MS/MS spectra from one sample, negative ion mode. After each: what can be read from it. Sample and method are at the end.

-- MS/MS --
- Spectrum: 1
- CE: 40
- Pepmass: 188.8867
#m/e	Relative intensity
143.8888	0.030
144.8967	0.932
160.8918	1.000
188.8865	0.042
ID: Likely inorganic or metal-containing ion. Estimated probability 0.80. Retention 12.4 min.

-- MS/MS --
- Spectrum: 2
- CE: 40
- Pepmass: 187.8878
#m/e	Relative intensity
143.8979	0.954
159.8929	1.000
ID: Likely inorganic or metal-containing ion. Estimated probability 0.80. Retention 12.4 min.

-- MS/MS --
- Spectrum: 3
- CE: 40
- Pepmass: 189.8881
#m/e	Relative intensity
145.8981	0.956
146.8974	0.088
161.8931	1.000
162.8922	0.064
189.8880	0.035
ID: Likely inorganic or metal-containing ion. Estimated probability 0.80. Retention 12.4 min.

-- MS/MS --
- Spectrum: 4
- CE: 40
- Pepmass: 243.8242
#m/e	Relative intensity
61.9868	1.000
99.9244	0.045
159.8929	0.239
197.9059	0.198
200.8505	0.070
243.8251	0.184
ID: Likely inorganic or metal-containing ion. Estimated probability 0.80. The spectrum may be mixed. Retention 12.4 min.

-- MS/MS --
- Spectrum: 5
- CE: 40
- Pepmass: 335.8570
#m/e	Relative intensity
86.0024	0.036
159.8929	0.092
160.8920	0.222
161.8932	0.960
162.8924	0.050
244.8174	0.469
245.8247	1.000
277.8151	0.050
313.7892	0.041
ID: Likely inorganic or metal-containing ion. Estimated probability 0.80. Retention 12.4 min.

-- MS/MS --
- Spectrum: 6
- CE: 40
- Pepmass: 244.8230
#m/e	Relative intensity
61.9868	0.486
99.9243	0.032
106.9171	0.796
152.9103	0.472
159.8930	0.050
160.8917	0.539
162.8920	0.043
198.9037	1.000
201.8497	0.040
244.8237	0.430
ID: Likely inorganic or metal-containing ion. Estimated probability 0.80. The spectrum may be mixed. Retention 12.4 min.

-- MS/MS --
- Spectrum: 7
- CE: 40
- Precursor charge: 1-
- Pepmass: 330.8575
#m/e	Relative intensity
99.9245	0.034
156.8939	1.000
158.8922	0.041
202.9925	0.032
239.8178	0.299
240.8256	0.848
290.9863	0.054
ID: Likely inorganic or metal-containing ion. Estimated probability 0.80. Retention 12.5 min.

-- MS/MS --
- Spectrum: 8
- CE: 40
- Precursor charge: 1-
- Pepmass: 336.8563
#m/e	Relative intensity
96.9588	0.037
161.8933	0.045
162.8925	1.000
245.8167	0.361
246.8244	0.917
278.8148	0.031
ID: Likely inorganic or metal-containing ion. Estimated probability 0.80. Retention 12.5 min.

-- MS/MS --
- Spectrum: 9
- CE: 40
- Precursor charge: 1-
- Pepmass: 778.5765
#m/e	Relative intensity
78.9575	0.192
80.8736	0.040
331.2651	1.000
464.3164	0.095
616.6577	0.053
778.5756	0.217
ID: Ion C45H81NO7P-, likely [M-H]- of C45H82NO7P; structure open. Class: Glycerophospholipids. Estimated probability 0.75. Retention 12.5 min.
Annotated peaks: 331.2651 C22H35O2-; 778.5756 C45H81NO7P- (precursor)

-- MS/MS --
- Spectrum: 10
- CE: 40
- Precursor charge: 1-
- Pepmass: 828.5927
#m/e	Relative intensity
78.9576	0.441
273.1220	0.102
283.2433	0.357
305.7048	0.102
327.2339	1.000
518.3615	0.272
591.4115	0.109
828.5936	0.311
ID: Ion C49H83NO7P-, likely [M-H]- of C49H84NO7P; structure open. Class: Glycerophospholipids. Estimated probability 0.97. Retention 12.5 min.
Annotated peaks: 283.2433 C21H31-; 518.3615 C27H53NO6P-; 828.5936 C49H83NO7P- (precursor)

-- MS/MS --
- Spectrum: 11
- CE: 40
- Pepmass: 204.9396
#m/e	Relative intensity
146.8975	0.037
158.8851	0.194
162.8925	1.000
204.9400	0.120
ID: Likely inorganic or metal-containing ion. Estimated probability 0.80. Retention 12.6 min.

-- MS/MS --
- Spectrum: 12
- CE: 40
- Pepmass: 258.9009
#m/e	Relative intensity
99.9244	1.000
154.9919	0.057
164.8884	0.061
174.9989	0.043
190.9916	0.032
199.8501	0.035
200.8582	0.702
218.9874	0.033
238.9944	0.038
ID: Likely inorganic or metal-containing ion. Estimated probability 0.80. Retention 12.6 min.

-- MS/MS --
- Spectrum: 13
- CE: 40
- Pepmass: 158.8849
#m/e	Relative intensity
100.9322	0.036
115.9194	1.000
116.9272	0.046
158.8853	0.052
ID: Likely inorganic or metal-containing ion. Estimated probability 0.80. The spectrum may be mixed. Retention 12.6 min.

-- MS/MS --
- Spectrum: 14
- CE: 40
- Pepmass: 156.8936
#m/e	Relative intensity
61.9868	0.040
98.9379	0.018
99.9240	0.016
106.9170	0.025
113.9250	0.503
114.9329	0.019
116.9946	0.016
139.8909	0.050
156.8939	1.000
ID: Likely inorganic or metal-containing ion. Estimated probability 0.80. Retention 12.6 min.

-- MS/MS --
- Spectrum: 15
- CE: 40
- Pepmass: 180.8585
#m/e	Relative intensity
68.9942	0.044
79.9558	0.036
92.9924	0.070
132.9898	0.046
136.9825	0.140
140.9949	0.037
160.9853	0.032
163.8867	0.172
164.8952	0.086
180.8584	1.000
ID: Likely inorganic or metal-containing ion. This scan alone may not settle the call. Estimated probability 0.78. The spectrum may be mixed. Retention 12.6 min.

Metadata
Source: Mus musculus
Mass spectrometer: Thermo Q Exactive Plus Orbitrap
Sample metadata: genotype: Fgf21 floxed control (wild type); treatment: sham surgery (control); time: 8 weeks post-surgery; material: heart; method: negative ion mode, reversed phase C18
Study: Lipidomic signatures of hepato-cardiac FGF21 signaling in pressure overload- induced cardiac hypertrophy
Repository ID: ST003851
